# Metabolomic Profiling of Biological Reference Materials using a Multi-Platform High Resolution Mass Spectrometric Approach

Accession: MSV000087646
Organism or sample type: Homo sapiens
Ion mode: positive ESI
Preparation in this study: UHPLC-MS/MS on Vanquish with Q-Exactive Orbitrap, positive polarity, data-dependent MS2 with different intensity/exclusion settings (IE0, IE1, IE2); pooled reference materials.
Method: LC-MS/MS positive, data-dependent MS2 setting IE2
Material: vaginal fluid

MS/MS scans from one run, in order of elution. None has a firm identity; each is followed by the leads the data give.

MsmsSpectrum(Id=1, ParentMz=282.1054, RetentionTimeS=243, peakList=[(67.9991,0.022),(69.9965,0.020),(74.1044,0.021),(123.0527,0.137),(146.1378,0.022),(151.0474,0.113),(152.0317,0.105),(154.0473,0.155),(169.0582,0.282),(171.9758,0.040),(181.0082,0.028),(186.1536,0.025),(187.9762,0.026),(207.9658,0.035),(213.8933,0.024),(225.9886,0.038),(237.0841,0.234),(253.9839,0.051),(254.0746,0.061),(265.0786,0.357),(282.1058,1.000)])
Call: Ion formula probably C10H17N3NaO5+.
Peaks:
  282.1058 = precursor
  265.0786 = C10H14N2NaO5+ (NH3 lost)
  254.0746 = C8H13N3NaO5+ (C2H4 lost)
  237.0841 = C9H14N2NaO4+ (CH3NO lost)
  169.0582 = C5H10N2NaO3+
  154.0473 = C5H9NNaO3+
  152.0317 = C5H7NNaO3+
  151.0474 = C5H8N2NaO2+
  123.0527 = C4H8N2NaO+
Chance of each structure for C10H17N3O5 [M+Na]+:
  0.13 Glutaminylhydroxyproline, NC(=O)CCC(N)C(=O)N1CC(O)CC1C(=O)O
  0.05 Hydroxyprolyl-Glutamine, NC(=O)CCC(NC(=O)C1CC(O)CN1)C(=O)O
  0.82 not listed

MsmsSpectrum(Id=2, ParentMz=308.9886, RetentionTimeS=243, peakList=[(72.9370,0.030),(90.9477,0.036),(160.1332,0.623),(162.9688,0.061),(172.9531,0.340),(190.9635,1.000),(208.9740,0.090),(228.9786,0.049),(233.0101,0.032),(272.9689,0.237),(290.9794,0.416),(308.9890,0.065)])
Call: Likely inorganic or metal-containing ion.

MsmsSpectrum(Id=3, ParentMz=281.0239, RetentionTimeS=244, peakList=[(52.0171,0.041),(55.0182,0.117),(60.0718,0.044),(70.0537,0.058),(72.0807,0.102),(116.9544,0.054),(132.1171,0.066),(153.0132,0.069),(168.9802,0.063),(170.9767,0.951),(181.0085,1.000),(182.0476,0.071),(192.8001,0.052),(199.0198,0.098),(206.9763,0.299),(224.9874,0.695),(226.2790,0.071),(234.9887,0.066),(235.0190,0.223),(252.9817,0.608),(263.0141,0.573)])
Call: Precursor loses H2O to 263.0141, CH2O2 to 235.0190. Candidate ion formulas, none certain: C7H9N2O10+ (59% of fragment height). Top candidate: [M+H]+ of C7H8N2O10. If C7H9N2O10+: fragments: 263.0141 C7H7N2O9+, 235.0190 C6H7N2O8+, 224.9874 C5H5O10+, 206.9763 C5H3O9+, 199.0198 C3H7N2O8+, 181.0085 C3H5N2O7+, 170.9767 C2H3O9+, 153.0132 C2H5N2O6+, 55.0182 C3H3O+, 52.0171 C3H2N+. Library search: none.

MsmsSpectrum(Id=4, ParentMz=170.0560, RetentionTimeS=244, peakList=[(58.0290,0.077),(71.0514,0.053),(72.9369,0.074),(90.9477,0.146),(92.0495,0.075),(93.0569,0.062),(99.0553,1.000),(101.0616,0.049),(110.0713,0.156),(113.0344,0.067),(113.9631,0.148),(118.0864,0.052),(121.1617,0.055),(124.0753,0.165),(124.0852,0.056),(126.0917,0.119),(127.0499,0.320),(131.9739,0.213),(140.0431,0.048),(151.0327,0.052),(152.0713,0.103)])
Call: Likely formula C6H7N3O3 ([M+H]+, ion C6H8N3O3+). This scan alone may not settle the call.
Peaks:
  127.0499 = C5H7N2O2+ (HNCO lost)
  113.0344 = C4H5N2O2+ (C2H3NO lost)
  99.0553 = C4H7N2O+ (C2HNO2 lost)
  58.0290 = C2H4NO+

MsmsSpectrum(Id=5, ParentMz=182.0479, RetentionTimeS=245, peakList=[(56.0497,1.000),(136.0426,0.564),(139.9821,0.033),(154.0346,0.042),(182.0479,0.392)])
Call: Likely methionine sulfone, CS(=O)(=O)CCC(N)C(=O)O or a close isomer (C5H11NO4S, [M+H]+).
Peaks:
  182.0479 = precursor
  136.0426 = C4H10NO2S+ (CH2O2 lost)
  56.0497 = C3H6N+
Chance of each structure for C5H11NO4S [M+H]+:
  0.43 methionine sulfone, CS(=O)(=O)CCC(N)C(=O)O
  0.57 not listed

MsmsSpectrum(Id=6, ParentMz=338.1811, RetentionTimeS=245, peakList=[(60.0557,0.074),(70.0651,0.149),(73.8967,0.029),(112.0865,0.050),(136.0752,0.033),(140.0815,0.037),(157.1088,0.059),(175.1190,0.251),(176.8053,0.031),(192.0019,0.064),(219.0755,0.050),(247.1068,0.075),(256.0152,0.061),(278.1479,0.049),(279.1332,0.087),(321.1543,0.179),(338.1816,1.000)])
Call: [M+H]+ of C15H23N5O4; a weak lead is Arginyltyrosine, N=C(N)NCCCC(N)C(=O)NC(Cc1ccc(O)cc1)C(=O)O or something close to it.
Peaks:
  338.1816 = precursor
  321.1543 = C15H21N4O4+ (NH3 lost)
  279.1332 = C14H19N2O4+ (CH5N3 lost)
  247.1068 = C13H15N2O3+ (C2H9N3O lost)
  219.0755 = C11H11N2O3+
  175.1190 = C6H15N4O2+
  157.1088 = C6H13N4O+
  140.0815 = C6H10N3O+
  136.0752 = C8H10NO+
  112.0865 = C5H10N3+
  70.0651 = C4H8N+
Chance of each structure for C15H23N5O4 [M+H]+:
  0.62 Arginyltyrosine, N=C(N)NCCCC(N)C(=O)NC(Cc1ccc(O)cc1)C(=O)O
  0.18 Kyotorphin, N=C(N)NCCCC(NC(=O)C(N)Cc1ccc(O)cc1)C(=O)O
  0.20 not listed

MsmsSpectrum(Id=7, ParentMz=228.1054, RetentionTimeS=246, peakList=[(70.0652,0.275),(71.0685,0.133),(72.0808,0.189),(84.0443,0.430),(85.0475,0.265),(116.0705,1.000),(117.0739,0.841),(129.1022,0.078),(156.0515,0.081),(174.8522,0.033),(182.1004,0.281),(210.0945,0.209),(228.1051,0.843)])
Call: [M+H]+ of C10H14N2O4; a weak lead is PyroGlu-Pro, O=C1CCC(C(=O)N2CCCC2C(=O)O)N1 or something close to it. What was isolated is the M+1 isotope of that ion.

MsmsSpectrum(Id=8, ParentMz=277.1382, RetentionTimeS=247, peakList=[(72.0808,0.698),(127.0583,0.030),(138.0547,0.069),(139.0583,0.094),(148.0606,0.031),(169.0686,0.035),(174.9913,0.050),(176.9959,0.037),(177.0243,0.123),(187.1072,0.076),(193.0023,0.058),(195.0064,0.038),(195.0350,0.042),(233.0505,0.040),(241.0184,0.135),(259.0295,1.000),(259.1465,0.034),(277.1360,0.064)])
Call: Small ions: 72.0808 C4H10N+. No confident formula. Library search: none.

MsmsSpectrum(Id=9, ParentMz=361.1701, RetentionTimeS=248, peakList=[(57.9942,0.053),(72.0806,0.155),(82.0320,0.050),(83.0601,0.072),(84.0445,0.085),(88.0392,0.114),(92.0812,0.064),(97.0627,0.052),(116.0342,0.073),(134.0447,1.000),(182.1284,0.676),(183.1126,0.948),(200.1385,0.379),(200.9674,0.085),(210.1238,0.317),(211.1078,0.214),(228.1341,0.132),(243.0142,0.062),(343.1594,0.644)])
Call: [M+H]+ of C14H24N4O7; a weak lead is Gln-Val-Asp, CC(C)C(NC(=O)C(N)CCC(N)=O)C(=O)NC(CC(=O)O)C(=O)O or something close to it.
Peaks:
  228.1341 = C10H18N3O3+
  211.1078 = C10H15N2O3+
  210.1238 = C10H16N3O2+
  200.1385 = C9H18N3O2+
  183.1126 = C9H15N2O2+
  182.1284 = C9H16N3O+
  134.0447 = C4H8NO4+
  116.0342 = C4H6NO3+
  88.0392 = C3H6NO2+
  84.0445 = C4H6NO+
  83.0601 = C4H7N2+
  72.0806 = C4H10N+
Chance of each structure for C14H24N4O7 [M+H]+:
  0.32 Gln-Val-Asp, CC(C)C(NC(=O)C(N)CCC(N)=O)C(=O)NC(CC(=O)O)C(=O)O
  0.68 not listed

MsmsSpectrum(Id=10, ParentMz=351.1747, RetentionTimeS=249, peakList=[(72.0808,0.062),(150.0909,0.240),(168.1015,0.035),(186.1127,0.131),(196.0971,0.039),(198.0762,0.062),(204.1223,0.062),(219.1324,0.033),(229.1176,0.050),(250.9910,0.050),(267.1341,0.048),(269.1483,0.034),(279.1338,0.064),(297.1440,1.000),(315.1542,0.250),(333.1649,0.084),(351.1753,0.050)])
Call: Likely formula C14H26N2O8 ([M+H]+, ion C14H27N2O8+).
Peaks:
  351.1753 = precursor
  333.1649 = C14H25N2O7+ (H2O lost)
  315.1542 = C14H23N2O6+ (2 H2O lost)
  297.1440 = C14H21N2O5+ (3 H2O lost)
  279.1338 = C14H19N2O4+ (H8O4 lost)
  267.1341 = C13H19N2O4+ (CH8O4 lost)
  229.1176 = C10H17N2O4+
  204.1223 = C9H18NO4+
  186.1127 = C9H16NO3+
  150.0909 = C9H12NO+
  72.0808 = C4H10N+

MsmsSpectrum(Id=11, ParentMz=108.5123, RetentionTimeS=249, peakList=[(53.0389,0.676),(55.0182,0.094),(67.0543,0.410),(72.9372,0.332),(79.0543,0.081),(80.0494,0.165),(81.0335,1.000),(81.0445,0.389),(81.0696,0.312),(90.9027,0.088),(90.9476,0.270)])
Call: No confident formula. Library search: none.

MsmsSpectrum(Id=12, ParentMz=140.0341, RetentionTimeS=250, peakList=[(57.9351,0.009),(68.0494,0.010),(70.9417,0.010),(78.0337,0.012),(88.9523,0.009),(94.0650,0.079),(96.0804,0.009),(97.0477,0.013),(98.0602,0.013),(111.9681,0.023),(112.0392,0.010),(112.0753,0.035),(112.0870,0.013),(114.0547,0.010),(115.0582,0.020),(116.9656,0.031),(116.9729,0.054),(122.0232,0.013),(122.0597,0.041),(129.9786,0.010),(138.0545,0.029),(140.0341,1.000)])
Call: The ion is C6H6NO3+. This scan alone may not settle the call.

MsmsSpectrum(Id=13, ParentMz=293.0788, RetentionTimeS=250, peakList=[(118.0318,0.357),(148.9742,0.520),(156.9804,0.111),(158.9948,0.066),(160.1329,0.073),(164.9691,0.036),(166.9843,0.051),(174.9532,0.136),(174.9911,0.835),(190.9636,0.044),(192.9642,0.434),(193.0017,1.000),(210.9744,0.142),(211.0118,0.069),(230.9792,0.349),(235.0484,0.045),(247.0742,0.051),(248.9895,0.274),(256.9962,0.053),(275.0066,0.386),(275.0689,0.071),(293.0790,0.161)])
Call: Ion formula probably C10H17N2O6S+. This scan alone may not settle the call. Some main peaks are unassigned, so the spectrum may be mixed.

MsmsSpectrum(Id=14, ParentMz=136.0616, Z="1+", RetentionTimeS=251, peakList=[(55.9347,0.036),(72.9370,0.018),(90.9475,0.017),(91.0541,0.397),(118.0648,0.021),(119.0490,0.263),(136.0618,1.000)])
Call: The ion is C5H6N5+.

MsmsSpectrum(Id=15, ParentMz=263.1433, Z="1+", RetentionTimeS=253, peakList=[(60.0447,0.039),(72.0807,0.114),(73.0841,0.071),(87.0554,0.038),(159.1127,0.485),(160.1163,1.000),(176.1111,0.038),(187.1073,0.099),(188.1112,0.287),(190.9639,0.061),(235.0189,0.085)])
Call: Ion formula probably C10H20N3O5+. What was isolated is the M+1 isotope of that ion.

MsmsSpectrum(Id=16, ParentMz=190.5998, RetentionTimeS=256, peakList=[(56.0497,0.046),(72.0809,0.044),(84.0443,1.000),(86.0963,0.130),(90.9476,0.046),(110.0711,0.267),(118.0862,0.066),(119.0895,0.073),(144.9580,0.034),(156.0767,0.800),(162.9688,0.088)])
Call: No confident formula. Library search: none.

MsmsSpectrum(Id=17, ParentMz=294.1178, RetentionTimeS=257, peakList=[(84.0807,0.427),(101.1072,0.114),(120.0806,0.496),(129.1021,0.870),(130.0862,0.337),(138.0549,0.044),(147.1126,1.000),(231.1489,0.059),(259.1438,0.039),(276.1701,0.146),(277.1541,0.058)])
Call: The ion is C11H20NO8+. This scan alone may not settle the call.

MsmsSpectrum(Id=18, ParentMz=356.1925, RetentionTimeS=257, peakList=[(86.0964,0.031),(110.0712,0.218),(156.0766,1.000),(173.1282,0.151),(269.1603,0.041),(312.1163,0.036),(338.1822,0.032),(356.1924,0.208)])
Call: [M+H]+ of C15H25N5O5; a weak lead is CC(C)CC(N)C(=O)NC(CO)C(=O)NC(Cc1cnc[nH]1)C(=O)O or something close to it.
Peaks:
  356.1924 = precursor
  269.1603 = C12H21N4O3+ (C3H5NO2 lost)
  173.1282 = C8H17N2O2+
  156.0766 = C6H10N3O2+
  110.0712 = C5H8N3+
Chance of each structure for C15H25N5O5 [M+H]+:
  0.09 CC(C)CC(N)C(=O)NC(CO)C(=O)NC(Cc1cnc[nH]1)C(=O)O
  0.03 CCC(C)C(N)C(=O)NC(CO)C(=O)NC(Cc1cnc[nH]1)C(=O)O
  0.88 not listed

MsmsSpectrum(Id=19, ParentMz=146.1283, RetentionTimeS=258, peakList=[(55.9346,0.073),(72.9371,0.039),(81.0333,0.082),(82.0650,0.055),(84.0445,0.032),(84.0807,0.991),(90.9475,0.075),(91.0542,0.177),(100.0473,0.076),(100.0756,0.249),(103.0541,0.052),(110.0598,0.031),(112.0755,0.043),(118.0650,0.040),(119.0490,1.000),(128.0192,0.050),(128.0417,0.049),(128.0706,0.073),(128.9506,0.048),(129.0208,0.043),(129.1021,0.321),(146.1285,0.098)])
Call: Ion formula probably C6H16N3O+. Likely class: Carboxylic acids and derivatives.
Peaks:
  146.1285 = precursor
  129.1021 = C6H13N2O+ (NH3 lost)
  100.0756 = C5H10NO+ (CH6N2 lost)
  84.0807 = C5H10N+ (CH6N2O lost)
  82.0650 = C5H8N+ (CH8N2O lost)

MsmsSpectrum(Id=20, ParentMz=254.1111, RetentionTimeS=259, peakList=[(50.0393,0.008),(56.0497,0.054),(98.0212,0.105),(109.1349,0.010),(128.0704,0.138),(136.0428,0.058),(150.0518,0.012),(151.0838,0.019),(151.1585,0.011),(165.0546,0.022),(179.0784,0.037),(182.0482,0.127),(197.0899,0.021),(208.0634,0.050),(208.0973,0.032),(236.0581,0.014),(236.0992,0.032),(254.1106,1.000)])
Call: Precursor loses C2H5NO2 to 179.0784. Small ions: 128.0704 C6H10NO2+, 56.0497 C3H6N+. No confident formula. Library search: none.

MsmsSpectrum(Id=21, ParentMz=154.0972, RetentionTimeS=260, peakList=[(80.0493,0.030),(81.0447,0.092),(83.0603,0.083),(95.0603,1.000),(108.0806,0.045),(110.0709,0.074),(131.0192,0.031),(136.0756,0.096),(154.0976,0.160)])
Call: [M+H]+ of C7H11N3O; best candidate, uncertain: N-Acetylhistamine, CC(=O)NCCc1c[nH]cn1.
Peaks:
  154.0976 = precursor
  110.0709 = C5H8N3+ (C2H4O lost)
  95.0603 = C5H7N2+ (C2H5NO lost)
  83.0603 = C4H7N2+ (C3H5NO lost)
  81.0447 = C4H5N2+ (C3H7NO lost)
Chance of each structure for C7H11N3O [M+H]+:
  0.57 N-Acetylhistamine, CC(=O)NCCc1c[nH]cn1
  0.43 not listed

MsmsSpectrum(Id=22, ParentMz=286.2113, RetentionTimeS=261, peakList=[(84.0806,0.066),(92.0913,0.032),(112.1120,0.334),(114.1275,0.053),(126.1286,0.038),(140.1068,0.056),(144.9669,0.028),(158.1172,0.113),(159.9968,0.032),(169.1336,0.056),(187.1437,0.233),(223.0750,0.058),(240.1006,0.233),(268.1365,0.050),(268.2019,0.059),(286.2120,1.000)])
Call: Precursor loses H2O to 268.2019. Small ions: 169.1336 C9H17N2O+, 158.1172 C8H16NO2+, 140.1068 C8H14NO+, 114.1275 C7H16N+, 112.1120 C7H14N+, 84.0806 C5H10N+. Possible markers: 84.0806 (lysine or pipecolate immonium). No confident formula. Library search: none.
